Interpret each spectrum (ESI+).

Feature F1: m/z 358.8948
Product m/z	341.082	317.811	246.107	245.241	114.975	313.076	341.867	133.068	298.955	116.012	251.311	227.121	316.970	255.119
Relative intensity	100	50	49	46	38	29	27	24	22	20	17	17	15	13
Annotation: Reads as inorganic or metal-containing ion. This scan alone may not settle the call. Estimated probability 0.78. RT = 51 s

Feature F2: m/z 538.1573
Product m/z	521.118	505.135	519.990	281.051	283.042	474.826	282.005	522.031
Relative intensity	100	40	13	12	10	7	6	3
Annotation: Ranked ion formulas (unconfirmed): C24H28NO13+ 0.42. RT = 55 s

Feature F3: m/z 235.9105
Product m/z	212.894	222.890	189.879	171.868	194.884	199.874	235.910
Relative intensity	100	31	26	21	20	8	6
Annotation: Reads as inorganic or metal-containing ion. Estimated probability 0.80. RT = 60 s

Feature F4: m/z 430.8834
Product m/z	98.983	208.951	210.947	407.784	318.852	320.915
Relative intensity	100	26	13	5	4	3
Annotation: Reads as inorganic or metal-containing ion. Estimated probability 0.80. RT = 64 s

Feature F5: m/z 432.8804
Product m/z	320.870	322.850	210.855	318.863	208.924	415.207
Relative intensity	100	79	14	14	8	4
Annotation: Reads as inorganic or metal-containing ion. This scan alone may not settle the call. Estimated probability 0.73. RT = 67 s

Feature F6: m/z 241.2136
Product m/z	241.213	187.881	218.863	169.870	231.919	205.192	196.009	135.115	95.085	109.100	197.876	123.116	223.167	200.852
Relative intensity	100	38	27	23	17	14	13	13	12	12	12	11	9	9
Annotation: Mass differences fit 2 H2O to 205.192. RT = 68 s

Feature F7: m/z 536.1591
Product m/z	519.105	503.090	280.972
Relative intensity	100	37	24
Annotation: Reads as siloxane background ion. This scan alone may not settle the call. Estimated probability 0.93. RT = 91 s

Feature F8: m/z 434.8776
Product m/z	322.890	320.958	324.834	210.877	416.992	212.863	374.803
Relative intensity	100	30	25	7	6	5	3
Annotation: Reads as inorganic or metal-containing ion. Estimated probability 0.65. RT = 92 s

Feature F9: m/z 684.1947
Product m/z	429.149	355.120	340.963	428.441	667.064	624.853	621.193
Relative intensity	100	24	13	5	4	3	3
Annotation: Reads as siloxane background ion. This scan alone may not settle the call. Estimated probability 0.93. RT = 94 s

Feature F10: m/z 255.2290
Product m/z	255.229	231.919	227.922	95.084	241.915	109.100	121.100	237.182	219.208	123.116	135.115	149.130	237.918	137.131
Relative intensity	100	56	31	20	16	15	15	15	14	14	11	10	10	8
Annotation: Mass differences fit 2 H2O to 219.208. RT = 95 s

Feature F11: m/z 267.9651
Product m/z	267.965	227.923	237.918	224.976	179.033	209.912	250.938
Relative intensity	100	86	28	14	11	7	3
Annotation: Reads as inorganic or metal-containing ion. Estimated probability 0.80. RT = 97 s

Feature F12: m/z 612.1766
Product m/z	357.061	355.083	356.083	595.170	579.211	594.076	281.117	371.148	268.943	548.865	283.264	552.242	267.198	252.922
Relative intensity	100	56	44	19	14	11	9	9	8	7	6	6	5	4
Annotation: Reads as siloxane background ion. This scan alone may not settle the call. Estimated probability 0.87. RT = 104 s

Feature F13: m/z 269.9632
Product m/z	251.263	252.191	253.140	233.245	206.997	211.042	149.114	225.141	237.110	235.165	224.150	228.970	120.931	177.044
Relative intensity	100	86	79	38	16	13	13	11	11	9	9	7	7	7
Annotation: Reads as inorganic or metal-containing ion. This scan alone may not settle the call. Estimated probability 0.78. RT = 109 s

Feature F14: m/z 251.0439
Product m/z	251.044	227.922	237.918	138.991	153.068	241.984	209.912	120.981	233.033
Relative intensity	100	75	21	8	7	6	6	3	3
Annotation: Reads as inorganic or metal-containing ion. Estimated probability 0.80. RT = 112 s

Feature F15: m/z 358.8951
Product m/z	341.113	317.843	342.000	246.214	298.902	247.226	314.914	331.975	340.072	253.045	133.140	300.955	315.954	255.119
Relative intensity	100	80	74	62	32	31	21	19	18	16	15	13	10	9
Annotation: Reads as inorganic or metal-containing ion. This scan alone may not settle the call. Estimated probability 0.78. RT = 118 s

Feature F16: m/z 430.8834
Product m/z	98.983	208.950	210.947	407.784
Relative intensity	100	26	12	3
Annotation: Reads as inorganic or metal-containing ion. Estimated probability 0.80. RT = 126 s

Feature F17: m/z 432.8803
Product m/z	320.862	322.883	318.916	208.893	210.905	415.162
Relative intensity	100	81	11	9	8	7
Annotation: Reads as inorganic or metal-containing ion. This scan alone may not settle the call. Estimated probability 0.76. RT = 129 s

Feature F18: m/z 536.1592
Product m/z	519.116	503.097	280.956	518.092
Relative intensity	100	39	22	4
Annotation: Reads as siloxane background ion. This scan alone may not settle the call. Estimated probability 0.93. RT = 153 s

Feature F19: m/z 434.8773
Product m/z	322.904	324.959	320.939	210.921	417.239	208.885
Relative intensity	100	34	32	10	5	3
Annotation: Reads as inorganic or metal-containing ion. Estimated probability 0.65. RT = 154 s

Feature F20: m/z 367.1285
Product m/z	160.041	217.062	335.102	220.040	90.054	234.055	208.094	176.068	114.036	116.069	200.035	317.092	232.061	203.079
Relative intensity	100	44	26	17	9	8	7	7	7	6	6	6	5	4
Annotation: Ranked ion formulas (unconfirmed): C12H23N4O7S+ 0.18. Mass differences fit CH4O to 335.102. Small ions: 90.054 C3H8NO2+. RT = 160 s

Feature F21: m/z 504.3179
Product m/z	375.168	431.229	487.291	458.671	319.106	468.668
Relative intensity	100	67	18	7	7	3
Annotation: Mass differences fit NH3 to 487.291. RT = 160 s

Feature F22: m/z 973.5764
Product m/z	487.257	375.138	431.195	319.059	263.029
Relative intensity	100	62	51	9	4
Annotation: Tentative composition C54H82N2NaO12+. This scan alone may not settle the call. Estimated probability 0.69. RT = 166 s.
Assigned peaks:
  263.029 C11H7N2O6+

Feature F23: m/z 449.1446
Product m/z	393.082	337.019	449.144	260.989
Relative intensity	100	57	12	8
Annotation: Ranked ion formulas (unconfirmed): C22H25O10+ 0.88. The first would be C22H24O10 as [M+H]+. Under C22H25O10+: assigned ions: 393.082 C18H17O10+, 337.019 C14H9O10+, 260.989 C8H5O10+. Mass differences fit C4H8 to 393.082. RT = 169 s

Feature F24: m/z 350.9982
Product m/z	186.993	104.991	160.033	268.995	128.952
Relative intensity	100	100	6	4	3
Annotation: Probably not a sample metabolite as such: salt cluster ion, C8H12O8Na5+. Estimated probability 0.88. RT = 195 s

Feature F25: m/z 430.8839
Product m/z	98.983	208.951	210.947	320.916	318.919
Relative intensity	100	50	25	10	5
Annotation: Reads as inorganic or metal-containing ion. Estimated probability 0.80. RT = 199 s

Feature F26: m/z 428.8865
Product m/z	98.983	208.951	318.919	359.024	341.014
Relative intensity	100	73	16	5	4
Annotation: Reads as inorganic or metal-containing ion. Estimated probability 0.80. RT = 208 s

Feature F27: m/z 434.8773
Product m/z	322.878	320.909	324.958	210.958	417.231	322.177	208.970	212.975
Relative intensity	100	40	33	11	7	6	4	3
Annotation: Reads as inorganic or metal-containing ion. Estimated probability 0.65. RT = 220 s

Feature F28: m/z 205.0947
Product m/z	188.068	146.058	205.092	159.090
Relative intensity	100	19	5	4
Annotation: Ranked ion formulas (unconfirmed): C9H12F3N2+ 0.55; C9H14N2NaO2+ 0.28. The first would be C9H11F3N2 as [M+H]+. Mass differences fit NH3 to 188.068. RT = 233 s

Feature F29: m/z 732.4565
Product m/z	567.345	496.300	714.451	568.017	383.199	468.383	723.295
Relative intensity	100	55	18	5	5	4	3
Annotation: Ranked ion formulas (unconfirmed): C41H67NO8P+ 0.09. RT = 235 s

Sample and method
Organism: Homo sapiens
MS platform: LTQ Orbitrap Velos
Study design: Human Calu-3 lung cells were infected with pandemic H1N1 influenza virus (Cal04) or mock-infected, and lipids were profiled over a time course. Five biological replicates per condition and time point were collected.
Time: 24 h
Method: lipidomics LC-MS/MS, positive mode, C18 column, LTQ Orbitrap Velos
Extract: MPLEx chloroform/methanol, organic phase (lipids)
Treatment: mock infection
Material: cultured lung cells, lipid extract
Strain: Calu-3
Title: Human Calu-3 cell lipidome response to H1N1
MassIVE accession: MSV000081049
